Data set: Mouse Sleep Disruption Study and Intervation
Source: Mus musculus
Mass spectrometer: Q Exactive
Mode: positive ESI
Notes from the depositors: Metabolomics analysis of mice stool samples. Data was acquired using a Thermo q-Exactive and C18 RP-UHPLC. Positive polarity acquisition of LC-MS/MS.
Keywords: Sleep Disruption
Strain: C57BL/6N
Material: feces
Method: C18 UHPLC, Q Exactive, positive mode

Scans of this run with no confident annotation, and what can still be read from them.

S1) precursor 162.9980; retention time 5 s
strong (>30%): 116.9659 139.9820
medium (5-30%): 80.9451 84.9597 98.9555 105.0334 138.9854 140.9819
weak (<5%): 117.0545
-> Reads as inorganic or metal-containing ion.

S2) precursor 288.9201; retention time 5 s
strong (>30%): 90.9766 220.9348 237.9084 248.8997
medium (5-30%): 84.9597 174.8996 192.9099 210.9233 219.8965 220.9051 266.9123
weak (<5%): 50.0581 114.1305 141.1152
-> Reads as inorganic or metal-containing ion.

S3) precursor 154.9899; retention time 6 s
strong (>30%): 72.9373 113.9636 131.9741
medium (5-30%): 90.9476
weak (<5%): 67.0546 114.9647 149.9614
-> Reads as inorganic or metal-containing ion.

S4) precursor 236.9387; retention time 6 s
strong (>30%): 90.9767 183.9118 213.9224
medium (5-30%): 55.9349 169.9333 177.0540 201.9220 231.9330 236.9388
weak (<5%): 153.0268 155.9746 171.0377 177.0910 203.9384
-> Reads as inorganic or metal-containing ion.

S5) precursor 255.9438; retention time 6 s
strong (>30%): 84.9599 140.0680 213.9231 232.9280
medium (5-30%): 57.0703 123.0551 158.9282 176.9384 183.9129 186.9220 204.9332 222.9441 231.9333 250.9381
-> Reads as inorganic or metal-containing ion.

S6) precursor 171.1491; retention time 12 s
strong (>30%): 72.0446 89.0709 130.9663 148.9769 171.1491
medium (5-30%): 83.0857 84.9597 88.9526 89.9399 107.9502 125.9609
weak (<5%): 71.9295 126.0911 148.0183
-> Tentative composition C9H19N2O+. Some main peaks are unassigned, so the spectrum may be mixed.

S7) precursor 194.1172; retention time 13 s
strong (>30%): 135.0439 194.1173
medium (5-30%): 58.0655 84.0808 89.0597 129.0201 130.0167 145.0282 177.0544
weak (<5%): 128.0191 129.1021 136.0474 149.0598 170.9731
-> Ion C11H16NO2+, likely [M+H]+ of C11H15NO2; structure open.
Annotated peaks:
  58.0655 C3H8N+
  84.0808 C5H10N+
  135.0439 C8H7O2+ (loss of C3H9N)
  149.0598 C9H9O2+ (loss of C2H7N)
  194.1173 precursor

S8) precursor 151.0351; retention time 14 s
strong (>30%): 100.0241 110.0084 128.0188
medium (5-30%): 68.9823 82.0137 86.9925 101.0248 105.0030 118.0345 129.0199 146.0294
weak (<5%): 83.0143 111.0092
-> Likely magnesium adduct ion: MgC5H7N2O2+.

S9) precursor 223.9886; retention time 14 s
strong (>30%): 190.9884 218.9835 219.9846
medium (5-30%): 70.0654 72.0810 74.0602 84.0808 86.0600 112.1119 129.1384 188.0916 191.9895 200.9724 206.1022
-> Formula: undetermined. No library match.

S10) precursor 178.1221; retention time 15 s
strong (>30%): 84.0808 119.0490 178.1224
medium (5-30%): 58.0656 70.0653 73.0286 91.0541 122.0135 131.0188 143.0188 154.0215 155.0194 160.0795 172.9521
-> Ion C11H16NO+, likely [M+H]+ of C11H15NO; structure open.
Annotated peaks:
  58.0656 C3H8N+
  70.0653 C4H8N+
  84.0808 C5H10N+ (loss of C6H6O)
  91.0541 C7H7+ (loss of C4H9NO)
  119.0490 C8H7O+ (loss of C3H9N)
  178.1224 precursor

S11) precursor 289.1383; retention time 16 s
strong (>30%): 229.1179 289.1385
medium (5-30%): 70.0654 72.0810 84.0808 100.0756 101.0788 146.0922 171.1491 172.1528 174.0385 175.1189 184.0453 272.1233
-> Tentative composition C12H21N2O6+. A better scan would help confirm this.
Annotated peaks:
  70.0654 C4H8N+
  72.0810 C4H10N+
  84.0808 C5H10N+
  100.0756 C5H10NO+
  171.1491 C9H19N2O+
  174.0385 C6H8NO5+
  229.1179 C10H17N2O4+ (loss of C2H4O2)
  289.1385 precursor

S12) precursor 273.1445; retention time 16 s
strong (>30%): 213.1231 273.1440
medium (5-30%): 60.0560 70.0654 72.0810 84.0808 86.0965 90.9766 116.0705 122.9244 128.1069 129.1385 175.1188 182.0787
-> Neutral losses: C2H4O2 to 213.1231, C8H13NO5 to 70.0654. By mass alone: 129.1385 C7H17N2+, 116.0705 C5H10NO2+, 86.0965 C5H12N+, 84.0808 C5H10N+, 72.0810 C4H10N+, 70.0654 C4H8N+. Formula candidates: C12H21N2O5+ (82% of fragment height). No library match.

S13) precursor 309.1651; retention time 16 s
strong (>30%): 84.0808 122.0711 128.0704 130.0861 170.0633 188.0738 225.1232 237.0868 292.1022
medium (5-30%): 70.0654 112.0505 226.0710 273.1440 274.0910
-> Tentatively fructosyl-lysine, NC(CCCCNCC(=O)C(O)C(O)C(O)CO)C(=O)O (C12H24N2O7, [M+H]+). A better scan would help confirm this.
Candidates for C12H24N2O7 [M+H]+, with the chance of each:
  fructosyl-lysine, NC(CCCCNCC(=O)C(O)C(O)C(O)CO)C(=O)O: 60%
  NCCCCC(NCC1(O)OC(CO)C(O)C1O)C(=O)O: 4%
  NCCCCC(NCC(=O)C(O)C(O)C(O)CO)C(=O)O: 3%
  e-Fructoselysine, NC(CCCCNCC1(O)OC(CO)C(O)C1O)C(=O)O: 3%
  none of these: 30%
Annotated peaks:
  70.0654 C4H8N+
  84.0808 C5H10N+
  128.0704 C6H10NO2+
  130.0861 C6H12NO2+
  225.1232 C11H17N2O3+ (loss of CH8O4)
  273.1440 C12H21N2O5+ (loss of 2 H2O)

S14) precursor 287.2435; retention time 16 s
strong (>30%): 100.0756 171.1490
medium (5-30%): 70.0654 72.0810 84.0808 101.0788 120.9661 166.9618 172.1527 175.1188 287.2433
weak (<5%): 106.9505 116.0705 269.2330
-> [M+H]+ of C14H30N4O2, probably N1,N12-Diacetylspermine, CC(=O)NCCCNCCCCNCCCNC(C)=O.
Candidates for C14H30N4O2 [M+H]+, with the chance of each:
  N1,N12-Diacetylspermine, CC(=O)NCCCNCCCCNCCCNC(C)=O: 71%
  none of these: 29%
Annotated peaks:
  70.0654 C4H8N+
  72.0810 C4H10N+
  84.0808 C5H10N+
  100.0756 C5H10NO+ (piece *CCCNC(C)=O)
  171.1490 C9H19N2O+ (piece *CCCCNCCCNC(C)=O)
  175.1188 C6H15N4O2+
  269.2330 C14H29N4O+ (loss of H2O)
  287.2433 precursor

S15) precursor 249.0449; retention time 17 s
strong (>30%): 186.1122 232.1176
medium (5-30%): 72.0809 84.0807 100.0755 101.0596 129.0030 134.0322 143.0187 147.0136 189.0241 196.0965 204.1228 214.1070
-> Neutral losses: C2H4O2 to 189.0241. Formula: undetermined. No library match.
